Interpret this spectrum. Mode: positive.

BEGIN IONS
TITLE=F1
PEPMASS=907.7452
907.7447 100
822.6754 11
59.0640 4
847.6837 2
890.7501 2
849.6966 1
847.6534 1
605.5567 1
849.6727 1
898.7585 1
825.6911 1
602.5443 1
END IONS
Ion formula probably C57H99N2O6+. This ion alone may not settle the call. Confidence 0.65. tR 580 s.
Peak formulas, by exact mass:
  822.6754: C56H88NO3+ loss of CH11NO3
  825.6911: C55H89N2O3+ loss of C2H10O3
  847.6837: C55H91O6+ loss of C2H8N2
  849.6727: C53H89N2O6+ loss of C4H10
  849.6966: C55H93O6+ loss of C2H6N2
  890.7501: C57H98N2O5+•
  907.7447: C57H99N2O6+ (precursor)

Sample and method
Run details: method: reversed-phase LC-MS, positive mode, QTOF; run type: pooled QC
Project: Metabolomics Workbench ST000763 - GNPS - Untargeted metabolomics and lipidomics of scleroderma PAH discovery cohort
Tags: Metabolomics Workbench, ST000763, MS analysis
